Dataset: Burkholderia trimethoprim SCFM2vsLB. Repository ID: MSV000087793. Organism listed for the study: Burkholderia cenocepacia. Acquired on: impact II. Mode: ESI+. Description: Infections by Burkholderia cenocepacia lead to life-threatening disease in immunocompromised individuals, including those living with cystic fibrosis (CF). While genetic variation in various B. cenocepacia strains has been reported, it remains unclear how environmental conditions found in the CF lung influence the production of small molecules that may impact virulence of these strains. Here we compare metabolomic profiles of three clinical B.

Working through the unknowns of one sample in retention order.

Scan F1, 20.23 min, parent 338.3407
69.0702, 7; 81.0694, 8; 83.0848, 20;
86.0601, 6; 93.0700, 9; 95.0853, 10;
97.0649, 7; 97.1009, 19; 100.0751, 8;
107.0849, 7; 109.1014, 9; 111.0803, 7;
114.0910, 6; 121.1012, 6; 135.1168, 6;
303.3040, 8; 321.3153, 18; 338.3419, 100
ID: C22H44NO+; most likely C22H43NO as [M+H]+. No structure assigned. (p = 0.96).
Peak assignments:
  69.0702: C5H9+
  81.0694: C6H9+
  83.0848: C6H11+
  86.0601: C4H8NO+
  93.0700: C7H9+
  95.0853: C7H11+
  97.0649: C6H9O+
  97.1009: C7H13+
  100.0751: C5H10NO+
  107.0849: C8H11+
  109.1014: C8H13+
  111.0803: C7H11O+
  114.0910: C6H12NO+
  121.1012: C9H13+
  135.1168: C10H15+
  303.3040: C22H39+ loss of H2O + NH3
  321.3153: C22H41O+ loss of NH3
  338.3419: precursor

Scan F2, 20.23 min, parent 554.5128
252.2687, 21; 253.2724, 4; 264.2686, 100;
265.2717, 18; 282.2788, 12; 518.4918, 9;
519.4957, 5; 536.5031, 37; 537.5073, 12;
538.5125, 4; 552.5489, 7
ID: A weak lead: Cer 34:1;O3, C34H67NO4, [M+H]+. (p = 0.50).
Peak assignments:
  252.2687: C17H34N+
  264.2686: C18H34N+
  282.2788: C18H36NO+
  518.4918: C34H64NO2+ loss of 2 H2O
  536.5031: C34H66NO3+ loss of H2O

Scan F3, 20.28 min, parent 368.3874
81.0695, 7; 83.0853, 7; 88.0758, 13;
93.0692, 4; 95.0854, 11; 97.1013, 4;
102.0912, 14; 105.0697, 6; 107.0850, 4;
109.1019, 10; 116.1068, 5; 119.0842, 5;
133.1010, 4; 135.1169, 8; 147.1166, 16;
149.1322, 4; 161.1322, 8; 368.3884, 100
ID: Ion formula C24H50NO+; adduct and structure open. (p = 0.90).
Peak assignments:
  81.0695: C6H9+
  83.0853: C6H11+
  88.0758: C4H10NO+
  93.0692: C7H9+
  95.0854: C7H11+
  97.1013: C7H13+
  102.0912: C5H12NO+
  107.0850: C8H11+
  109.1019: C8H13+
  116.1068: C6H14NO+
  135.1169: C10H15+
  149.1322: C11H17+
  368.3884: precursor

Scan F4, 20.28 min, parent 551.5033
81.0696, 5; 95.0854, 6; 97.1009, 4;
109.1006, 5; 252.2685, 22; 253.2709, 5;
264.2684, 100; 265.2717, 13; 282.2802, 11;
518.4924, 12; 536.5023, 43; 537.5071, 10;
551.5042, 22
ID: Small ions: 109.1006 C8H13+, 95.0854 C7H11+. No confident formula. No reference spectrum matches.

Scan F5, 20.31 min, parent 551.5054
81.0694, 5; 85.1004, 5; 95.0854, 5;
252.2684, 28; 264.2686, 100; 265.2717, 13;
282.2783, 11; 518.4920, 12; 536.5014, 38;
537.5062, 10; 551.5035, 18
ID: Small ions: 95.0854 C7H11+, 81.0694 C6H9+. No confident formula. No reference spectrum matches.

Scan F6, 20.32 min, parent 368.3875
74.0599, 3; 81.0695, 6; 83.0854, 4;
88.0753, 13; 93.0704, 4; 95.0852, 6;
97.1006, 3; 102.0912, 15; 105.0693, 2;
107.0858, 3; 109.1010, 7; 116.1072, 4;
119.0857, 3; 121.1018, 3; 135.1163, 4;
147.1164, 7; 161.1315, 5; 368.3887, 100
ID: [M+H]+ of C24H49NO; a weak lead is tetracosanamide, CCCCCCCCCCCCCCCCCCCCCCCC(N)=O or something close to it. Likely class: Fatty Acyls. (p = 0.60).
Peak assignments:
  74.0599: C3H8NO+
  81.0695: C6H9+
  83.0854: C6H11+
  88.0753: C4H10NO+
  93.0704: C7H9+
  95.0852: C7H11+
  97.1006: C7H13+
  102.0912: C5H12NO+
  107.0858: C8H11+
  109.1010: C8H13+
  116.1072: C6H14NO+
  121.1018: C9H13+
  135.1163: C10H15+
  368.3887: precursor
Possible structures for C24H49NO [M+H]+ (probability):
  0.60 tetracosanamide, CCCCCCCCCCCCCCCCCCCCCCCC(N)=O
  0.40 not listed

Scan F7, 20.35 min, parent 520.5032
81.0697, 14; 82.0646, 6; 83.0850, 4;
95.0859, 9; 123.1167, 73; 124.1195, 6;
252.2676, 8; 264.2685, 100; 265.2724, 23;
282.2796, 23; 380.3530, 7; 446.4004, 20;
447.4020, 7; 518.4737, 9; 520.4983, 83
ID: Small ions: 123.1167 C9H15+, 95.0859 C7H11+, 82.0646 C5H8N+, 81.0697 C6H9+. No confident formula. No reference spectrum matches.

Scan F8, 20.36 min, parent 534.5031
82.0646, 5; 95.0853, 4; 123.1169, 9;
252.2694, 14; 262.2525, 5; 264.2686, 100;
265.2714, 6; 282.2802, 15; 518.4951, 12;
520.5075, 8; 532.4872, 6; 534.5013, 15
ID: Ranked ion formulas (unconfirmed): C38H64N+ (score 0.50, explains 68%). Assuming C38H64N+: fragments: 264.2686 C18H34N+, 262.2525 C18H32N+, 252.2694 C17H34N+, 123.1169 C9H15+, 95.0853 C7H11+, 82.0646 C5H8N+. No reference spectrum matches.

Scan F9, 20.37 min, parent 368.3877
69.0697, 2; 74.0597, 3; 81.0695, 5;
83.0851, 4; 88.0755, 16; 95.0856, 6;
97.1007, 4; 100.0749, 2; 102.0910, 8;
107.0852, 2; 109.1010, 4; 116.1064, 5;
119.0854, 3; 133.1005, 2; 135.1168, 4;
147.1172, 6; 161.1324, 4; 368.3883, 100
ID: [M+H]+ of C24H49NO; a weak lead is tetracosanamide, CCCCCCCCCCCCCCCCCCCCCCCC(N)=O or something close to it. Likely class: Fatty Acyls. (p = 0.59).
Peak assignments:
  69.0697: C5H9+
  74.0597: C3H8NO+
  81.0695: C6H9+
  83.0851: C6H11+
  88.0755: C4H10NO+
  95.0856: C7H11+
  97.1007: C7H13+
  100.0749: C5H10NO+
  102.0910: C5H12NO+
  107.0852: C8H11+
  109.1010: C8H13+
  116.1064: C6H14NO+
  135.1168: C10H15+
  368.3883: precursor
Possible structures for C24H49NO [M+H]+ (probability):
  0.59 tetracosanamide, CCCCCCCCCCCCCCCCCCCCCCCC(N)=O
  0.41 not listed

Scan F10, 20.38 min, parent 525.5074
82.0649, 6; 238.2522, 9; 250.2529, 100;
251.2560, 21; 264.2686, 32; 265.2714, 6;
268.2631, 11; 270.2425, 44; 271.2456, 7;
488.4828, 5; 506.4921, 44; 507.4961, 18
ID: Likely the lipid Cer 33:1;O2 (C33H65NO3, [M+H]+). The selected precursor is its M+1 isotope peak. (p = 0.78)

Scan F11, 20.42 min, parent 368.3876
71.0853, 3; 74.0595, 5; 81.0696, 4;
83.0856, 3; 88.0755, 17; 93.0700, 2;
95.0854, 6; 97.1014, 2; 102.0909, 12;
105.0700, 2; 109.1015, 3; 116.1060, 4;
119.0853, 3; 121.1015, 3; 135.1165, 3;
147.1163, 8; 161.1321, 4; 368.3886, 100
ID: [M+H]+ of C24H49NO; a weak lead is tetracosanamide, CCCCCCCCCCCCCCCCCCCCCCCC(N)=O or something close to it. (p = 0.61).
Peak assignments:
  71.0853: C5H11+
  74.0595: C3H8NO+
  81.0696: C6H9+
  83.0856: C6H11+
  88.0755: C4H10NO+
  93.0700: C7H9+
  95.0854: C7H11+
  97.1014: C7H13+
  102.0909: C5H12NO+
  109.1015: C8H13+
  116.1060: C6H14NO+
  121.1015: C9H13+
  135.1165: C10H15+
  368.3886: precursor
Possible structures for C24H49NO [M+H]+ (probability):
  0.61 tetracosanamide, CCCCCCCCCCCCCCCCCCCCCCCC(N)=O
  0.39 not listed

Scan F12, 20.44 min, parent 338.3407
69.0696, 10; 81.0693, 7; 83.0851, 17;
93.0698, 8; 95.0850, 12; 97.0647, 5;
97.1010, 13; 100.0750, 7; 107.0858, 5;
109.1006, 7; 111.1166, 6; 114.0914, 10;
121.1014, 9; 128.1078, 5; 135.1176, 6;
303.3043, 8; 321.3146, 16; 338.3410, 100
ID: C22H44NO+; most likely C22H43NO as [M+H]+. No structure assigned. Likely class: Fatty Acyls. (p = 0.95).
Peak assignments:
  69.0696: C5H9+
  81.0693: C6H9+
  83.0851: C6H11+
  93.0698: C7H9+
  95.0850: C7H11+
  97.0647: C6H9O+
  97.1010: C7H13+
  100.0750: C5H10NO+
  107.0858: C8H11+
  109.1006: C8H13+
  111.1166: C8H15+
  114.0914: C6H12NO+
  121.1014: C9H13+
  135.1176: C10H15+
  303.3043: C22H39+ loss of H2O + NH3
  321.3146: C22H41O+ loss of NH3
  338.3410: precursor

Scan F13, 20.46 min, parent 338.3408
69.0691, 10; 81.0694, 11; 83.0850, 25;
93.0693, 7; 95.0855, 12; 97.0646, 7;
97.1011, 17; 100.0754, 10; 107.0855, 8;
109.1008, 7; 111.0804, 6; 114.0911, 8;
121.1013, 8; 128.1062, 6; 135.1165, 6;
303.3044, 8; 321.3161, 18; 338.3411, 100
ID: C22H44NO+; most likely C22H43NO as [M+H]+. No structure assigned. (p = 0.95).
Peak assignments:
  69.0691: C5H9+
  81.0694: C6H9+
  83.0850: C6H11+
  93.0693: C7H9+
  95.0855: C7H11+
  97.0646: C6H9O+
  97.1011: C7H13+
  100.0754: C5H10NO+
  107.0855: C8H11+
  109.1008: C8H13+
  111.0804: C7H11O+
  114.0911: C6H12NO+
  121.1013: C9H13+
  128.1062: C7H14NO+
  135.1165: C10H15+
  303.3044: C22H39+ loss of H2O + NH3
  321.3161: C22H41O+ loss of NH3
  338.3411: precursor

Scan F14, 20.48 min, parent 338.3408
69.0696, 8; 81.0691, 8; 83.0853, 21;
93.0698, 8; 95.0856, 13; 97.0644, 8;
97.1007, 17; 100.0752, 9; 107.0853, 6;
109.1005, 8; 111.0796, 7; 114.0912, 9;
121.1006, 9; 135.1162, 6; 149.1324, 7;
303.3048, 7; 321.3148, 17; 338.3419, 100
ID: C22H44NO+; most likely C22H43NO as [M+H]+. No structure assigned. Likely class: Fatty Acyls. (p = 0.95).
Peak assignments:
  69.0696: C5H9+
  81.0691: C6H9+
  83.0853: C6H11+
  93.0698: C7H9+
  95.0856: C7H11+
  97.0644: C6H9O+
  97.1007: C7H13+
  100.0752: C5H10NO+
  107.0853: C8H11+
  109.1005: C8H13+
  111.0796: C7H11O+
  114.0912: C6H12NO+
  121.1006: C9H13+
  135.1162: C10H15+
  149.1324: C11H17+
  303.3048: C22H39+ loss of H2O + NH3
  321.3148: C22H41O+ loss of NH3
  338.3419: precursor

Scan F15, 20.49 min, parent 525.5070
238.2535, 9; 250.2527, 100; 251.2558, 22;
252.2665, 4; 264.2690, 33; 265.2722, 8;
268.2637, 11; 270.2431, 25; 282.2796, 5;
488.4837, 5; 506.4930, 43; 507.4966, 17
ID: Likely the lipid Cer 33:1;O2 (C33H65NO3, [M+H]+). The selected precursor is its M+1 isotope peak. (p = 0.77)

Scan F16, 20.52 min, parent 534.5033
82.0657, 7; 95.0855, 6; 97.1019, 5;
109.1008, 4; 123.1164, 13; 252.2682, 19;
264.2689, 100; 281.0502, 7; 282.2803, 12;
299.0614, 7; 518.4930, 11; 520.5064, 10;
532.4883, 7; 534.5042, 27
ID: Small ions: 123.1164 C9H15+, 95.0855 C7H11+, 82.0657 C5H8N+. Ranked ion formulas (unconfirmed): C38H64N+ (score 0.44, explains 61%). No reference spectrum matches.

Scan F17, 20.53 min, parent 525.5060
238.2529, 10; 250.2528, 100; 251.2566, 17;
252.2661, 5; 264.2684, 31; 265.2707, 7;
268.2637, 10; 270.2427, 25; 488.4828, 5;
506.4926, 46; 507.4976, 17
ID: Ranked ion formulas (unconfirmed): C31H65N4O2+ (score 0.56, explains 85%). Top candidate: [M+H]+ of C31H64N4O2. Assuming C31H65N4O2+: main product ions: 270.2427 C16H32NO2+, 268.2637 C17H34NO+, 264.2684 C18H34N+, 250.2528 C17H32N+, 238.2529 C16H32N+. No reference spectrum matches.

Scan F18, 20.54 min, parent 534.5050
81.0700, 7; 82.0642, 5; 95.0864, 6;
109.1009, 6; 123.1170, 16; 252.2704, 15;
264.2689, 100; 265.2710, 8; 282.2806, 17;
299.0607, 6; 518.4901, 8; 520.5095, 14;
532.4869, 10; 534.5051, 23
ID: Small ions: 123.1170 C9H15+, 109.1009 C8H13+, 81.0700 C6H9+. No confident formula. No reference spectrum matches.

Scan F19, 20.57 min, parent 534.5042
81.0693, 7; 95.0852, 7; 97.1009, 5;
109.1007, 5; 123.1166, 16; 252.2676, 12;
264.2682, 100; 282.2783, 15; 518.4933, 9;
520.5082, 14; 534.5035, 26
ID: Small ions: 123.1166 C9H15+, 95.0852 C7H11+, 81.0693 C6H9+. Ranked ion formulas (unconfirmed): C38H64N+ (score 0.13, explains 72%). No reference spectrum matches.

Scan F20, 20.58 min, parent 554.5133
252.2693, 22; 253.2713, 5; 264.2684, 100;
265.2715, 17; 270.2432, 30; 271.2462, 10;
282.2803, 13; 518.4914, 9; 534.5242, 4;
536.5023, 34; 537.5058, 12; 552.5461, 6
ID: A weak lead: Cer 34:1;O3, C34H67NO4, [M+H]+. (p = 0.69).
Peak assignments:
  252.2693: C17H34N+
  264.2684: C18H34N+
  270.2432: C16H32NO2+
  518.4914: C34H64NO2+ loss of 2 H2O
  536.5023: C34H66NO3+ loss of H2O

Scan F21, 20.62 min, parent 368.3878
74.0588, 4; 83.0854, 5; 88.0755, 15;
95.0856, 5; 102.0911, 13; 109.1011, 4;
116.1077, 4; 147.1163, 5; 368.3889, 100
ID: [M+H]+ of C24H49NO; a weak lead is tetracosanamide, CCCCCCCCCCCCCCCCCCCCCCCC(N)=O or something close to it. (p = 0.59).
Peak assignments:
  83.0854: C6H11+
  88.0755: C4H10NO+
  95.0856: C7H11+
  102.0911: C5H12NO+
  109.1011: C8H13+
  116.1077: C6H14NO+
  368.3889: precursor
Possible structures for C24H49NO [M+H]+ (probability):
  0.59 tetracosanamide, CCCCCCCCCCCCCCCCCCCCCCCC(N)=O
  0.41 not listed

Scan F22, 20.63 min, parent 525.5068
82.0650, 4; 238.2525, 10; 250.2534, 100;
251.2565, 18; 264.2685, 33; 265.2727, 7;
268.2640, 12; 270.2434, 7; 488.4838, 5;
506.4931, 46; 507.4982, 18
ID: Ranked ion formulas (unconfirmed): C31H65N4O2+ (score 0.68, explains 75%). Top candidate: [M+H]+ of C31H64N4O2. Assuming C31H65N4O2+: assigned ions: 270.2434 C16H32NO2+, 268.2640 C17H34NO+, 264.2685 C18H34N+, 250.2534 C17H32N+, 238.2525 C16H32N+, 82.0650 C5H8N+. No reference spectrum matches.

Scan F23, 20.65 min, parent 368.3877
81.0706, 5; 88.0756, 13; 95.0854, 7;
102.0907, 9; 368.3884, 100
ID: Tentative composition C24H50NO+. (p = 0.76).
Peak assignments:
  81.0706: C6H9+
  88.0756: C4H10NO+
  95.0854: C7H11+
  102.0907: C5H12NO+
  368.3884: precursor
Possible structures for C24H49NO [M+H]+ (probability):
  0.35 4-icosylmorpholine, CCCCCCCCCCCCCCCCCCCCN1CCOCC1
  0.04 N-docosylacetamide, CCCCCCCCCCCCCCCCCCCCCCNC(C)=O
  0.61 not listed

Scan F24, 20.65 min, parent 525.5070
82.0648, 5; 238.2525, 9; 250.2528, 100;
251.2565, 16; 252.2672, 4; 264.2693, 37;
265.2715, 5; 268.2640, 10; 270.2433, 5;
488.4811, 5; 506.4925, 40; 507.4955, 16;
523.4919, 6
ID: Ranked ion formulas (unconfirmed): C31H65N4O2+ (score 0.56, explains 78%). Top candidate: [M+H]+ of C31H64N4O2. Assuming C31H65N4O2+: assigned ions: 270.2433 C16H32NO2+, 268.2640 C17H34NO+, 264.2693 C18H34N+, 252.2672 C17H34N+, 250.2528 C17H32N+, 238.2525 C16H32N+, 82.0648 C5H8N+. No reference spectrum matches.

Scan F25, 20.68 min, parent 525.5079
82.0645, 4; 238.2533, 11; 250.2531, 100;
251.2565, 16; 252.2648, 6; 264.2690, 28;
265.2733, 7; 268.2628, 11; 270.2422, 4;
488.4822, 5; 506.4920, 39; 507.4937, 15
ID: Ranked ion formulas (unconfirmed): C31H65N4O2+ (score 0.83, explains 74%). Top candidate: [M+H]+ of C31H64N4O2. Assuming C31H65N4O2+: assigned ions: 270.2422 C16H32NO2+, 268.2628 C17H34NO+, 264.2690 C18H34N+, 250.2531 C17H32N+, 238.2533 C16H32N+, 82.0645 C5H8N+. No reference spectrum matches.
